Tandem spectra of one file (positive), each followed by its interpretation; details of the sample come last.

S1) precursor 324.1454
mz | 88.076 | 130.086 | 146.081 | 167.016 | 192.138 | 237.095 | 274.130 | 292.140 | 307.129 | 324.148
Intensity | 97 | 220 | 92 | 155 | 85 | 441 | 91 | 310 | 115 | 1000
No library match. Formula: undetermined. Small ions: 146.081 C6H12NO3+, 130.086 C6H12NO2+, 88.076 C4H10NO+. Retention time: 40 s.

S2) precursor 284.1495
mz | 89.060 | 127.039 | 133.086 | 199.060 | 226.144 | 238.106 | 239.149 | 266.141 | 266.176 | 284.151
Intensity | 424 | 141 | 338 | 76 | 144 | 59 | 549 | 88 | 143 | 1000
Tentative composition C14H22NO5+. The call may need more than this one scan. Retention time: 40 s.
Peak assignments: 89.060 = C4H9O2+ | 127.039 = C6H7O3+ | 133.086 = C6H13O3+ | 199.060 = C9H11O5+ (loss of C5H11N) | 226.144 = C12H20NO3+ (loss of C2H2O2) | 284.151 = C14H22NO5+ (precursor)

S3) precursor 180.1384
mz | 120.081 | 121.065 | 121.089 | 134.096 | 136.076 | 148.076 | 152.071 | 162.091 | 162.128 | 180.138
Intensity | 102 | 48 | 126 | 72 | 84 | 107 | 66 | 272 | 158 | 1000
Composition C11H18NO+; not identified further. Retention time: 41 s.
Peak assignments: 120.081 = C8H10N+ (loss of C3H8O) | 121.065 = C8H9O+ (loss of C3H9N) | 121.089 = C8H11N+• | 134.096 = C9H12N+ (loss of C2H6O) | 136.076 = C8H10NO+ (loss of C3H8) | 162.128 = C11H16N+ (loss of H2O) | 180.138 = C11H18NO+ (precursor)

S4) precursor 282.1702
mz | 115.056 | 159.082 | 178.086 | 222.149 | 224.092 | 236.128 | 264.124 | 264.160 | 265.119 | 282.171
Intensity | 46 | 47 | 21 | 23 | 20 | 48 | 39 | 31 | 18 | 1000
Composition C15H24NO4+; not identified further. A better scan would help confirm this. Retention time: 41 s.
Peak assignments: 178.086 = C10H12NO2+ | 222.149 = C13H20NO2+ (loss of C2H4O2) | 224.092 = C11H14NO4+ (loss of C4H10) | 236.128 = C13H18NO3+ (loss of C2H6O) | 264.160 = C15H22NO3+ (loss of H2O) | 282.171 = C15H24NO4+ (precursor)

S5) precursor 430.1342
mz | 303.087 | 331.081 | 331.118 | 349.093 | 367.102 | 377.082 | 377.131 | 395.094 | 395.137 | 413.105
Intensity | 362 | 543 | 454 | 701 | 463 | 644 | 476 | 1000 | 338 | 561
C18H24NO11+; most likely C18H20O11 as [M+NH4]+. No structure assigned. Retention time: 45 s.
Peak assignments: 303.087 = C16H15O6+ | 331.081 = C17H15O7+ (loss of CH9NO4) | 349.093 = C17H17O8+ (loss of CH7NO3) | 367.102 = C17H19O9+ (loss of CH5NO2)

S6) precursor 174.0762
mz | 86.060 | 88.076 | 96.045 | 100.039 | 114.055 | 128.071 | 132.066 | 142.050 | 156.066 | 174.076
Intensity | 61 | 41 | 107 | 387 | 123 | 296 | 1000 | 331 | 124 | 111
C7H12NO4+; most likely C7H11NO4 as [M+H]+. No structure assigned. Retention time: 96 s.
Peak assignments: 86.060 = C4H8NO+ (loss of C3H4O3) | 88.076 = C4H10NO+ (loss of C3H2O3) | 96.045 = C5H6NO+ (loss of C2H6O3) | 100.039 = C4H6NO2+ (loss of C3H6O2) | 114.055 = C5H8NO2+ (loss of C2H4O2) | 128.071 = C6H10NO2+ (loss of CH2O2) | 132.066 = C5H10NO3+ (loss of C2H2O) | 142.050 = C6H8NO3+ (loss of CH4O) | 156.066 = C7H10NO3+ (loss of H2O) | 174.076 = C7H12NO4+ (precursor)

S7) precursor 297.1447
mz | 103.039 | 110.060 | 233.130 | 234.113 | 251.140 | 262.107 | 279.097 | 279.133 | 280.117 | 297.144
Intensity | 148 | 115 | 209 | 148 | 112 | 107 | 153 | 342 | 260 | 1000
Composition C14H21N2O5+; not identified further. Retention time: 163 s.
Peak assignments: 103.039 = C4H7O3+ | 110.060 = C6H8NO+ | 233.130 = C13H17N2O2+ (loss of CH2O2 + H2O) | 234.113 = C13H16NO3+ (loss of CH5NO2) | 251.140 = C13H19N2O3+ (loss of CH2O2) | 280.117 = C14H18NO5+ (loss of NH3) | 297.144 = C14H21N2O5+ (precursor)

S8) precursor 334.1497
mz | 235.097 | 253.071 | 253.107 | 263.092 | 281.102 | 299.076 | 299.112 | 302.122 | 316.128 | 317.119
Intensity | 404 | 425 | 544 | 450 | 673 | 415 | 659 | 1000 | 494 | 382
Composition C14H24NO8+; not identified further. Retention time: 165 s.
Peak assignments: 235.097 = C13H15O4+ (loss of CH9NO4) | 253.071 = C12H13O6+ (loss of C2H11NO2) | 253.107 = C13H17O5+ (loss of CH7NO3) | 263.092 = C14H15O5+ (loss of H9NO3) | 281.102 = C14H17O6+ (loss of 2 H2O + NH3) | 299.112 = C14H19O7+ (loss of H2O + NH3)

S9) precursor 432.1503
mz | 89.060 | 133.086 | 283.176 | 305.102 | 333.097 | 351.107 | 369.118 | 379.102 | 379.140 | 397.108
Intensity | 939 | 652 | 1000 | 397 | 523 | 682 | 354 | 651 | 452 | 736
C18H26NO11+; most likely C18H22O11 as [M+NH4]+. No structure assigned. Retention time: 184 s.
Peak assignments: 89.060 = C4H9O2+ | 133.086 = C6H13O3+ | 305.102 = C16H17O6+ | 333.097 = C17H17O7+ (loss of CH9NO4) | 351.107 = C17H19O8+ (loss of CH7NO3) | 369.118 = C17H21O9+ (loss of CH5NO2) | 379.102 = C18H19O9+ (loss of 2 H2O + NH3)

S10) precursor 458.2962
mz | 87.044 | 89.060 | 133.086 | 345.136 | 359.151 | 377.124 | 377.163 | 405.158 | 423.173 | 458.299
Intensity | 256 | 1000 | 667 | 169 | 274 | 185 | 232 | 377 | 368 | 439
Tentative composition C20H44NO10+. The call may need more than this one scan. Much of the strong signal is not assigned to this ion. Retention time: 280 s.

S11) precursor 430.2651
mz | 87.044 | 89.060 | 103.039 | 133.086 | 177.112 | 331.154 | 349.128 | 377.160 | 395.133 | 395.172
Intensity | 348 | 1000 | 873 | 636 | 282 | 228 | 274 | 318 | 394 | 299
Tentative composition C18H40NO10+. Much of the strong signal is not assigned to this ion. Retention time: 307 s.

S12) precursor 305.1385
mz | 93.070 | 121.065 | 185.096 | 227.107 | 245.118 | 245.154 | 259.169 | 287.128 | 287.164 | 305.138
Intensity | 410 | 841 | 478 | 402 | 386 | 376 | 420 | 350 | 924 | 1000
Composition C17H21O5+; not identified further. Retention time: 446 s.
Peak assignments: 93.070 = C7H9+ | 121.065 = C8H9O+ | 185.096 = C13H13O+ | 227.107 = C15H15O2+ (loss of C2H6O3) | 245.118 = C15H17O3+ (loss of C2H4O2) | 287.128 = C17H19O4+ (loss of H2O) | 305.138 = C17H21O5+ (precursor)

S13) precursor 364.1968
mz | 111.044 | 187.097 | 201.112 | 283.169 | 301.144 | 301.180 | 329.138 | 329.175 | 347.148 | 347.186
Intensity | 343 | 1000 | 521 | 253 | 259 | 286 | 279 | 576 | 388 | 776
Tentative composition C16H30NO8+. Much of the strong signal is not assigned to this ion. Retention time: 450 s.

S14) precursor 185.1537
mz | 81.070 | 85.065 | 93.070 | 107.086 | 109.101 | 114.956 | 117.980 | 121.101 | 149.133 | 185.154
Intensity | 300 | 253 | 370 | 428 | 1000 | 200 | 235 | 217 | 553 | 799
C11H21O2+; most likely C11H20O2 as [M+H]+. No structure assigned. Retention time: 453 s.
Peak assignments: 81.070 = C6H9+ | 85.065 = C5H9O+ | 93.070 = C7H9+ (loss of C4H12O2) | 107.086 = C8H11+ (loss of C3H10O2) | 109.101 = C8H13+ (loss of C3H8O2) | 121.101 = C9H13+ (loss of C2H8O2) | 149.133 = C11H17+ (loss of 2 H2O) | 185.154 = C11H21O2+ (precursor)

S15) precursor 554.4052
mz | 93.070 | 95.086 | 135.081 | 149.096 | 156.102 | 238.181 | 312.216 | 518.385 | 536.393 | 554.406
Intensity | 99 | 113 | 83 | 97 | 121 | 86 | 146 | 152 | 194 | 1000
Tentative composition C31H56NO7+. Retention time: 474 s.
Peak assignments: 93.070 = C7H9+ | 95.086 = C7H11+ | 135.081 = C9H11O+ | 149.096 = C10H13O+ | 156.102 = C8H14NO2+ | 238.181 = C14H24NO2+ | 312.216 = C17H30NO4+ | 518.385 = C31H52NO5+ (loss of 2 H2O) | 554.406 = C31H56NO7+ (precursor)

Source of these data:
Source given for the study: Ocean Environmental Samples
Mass spectrometer: Q Exactive
Sample metadata: method: Q Exactive LC-MS
Study: 220420 PlumesBlooms EnvMetabOrbi
Tags: Ocean
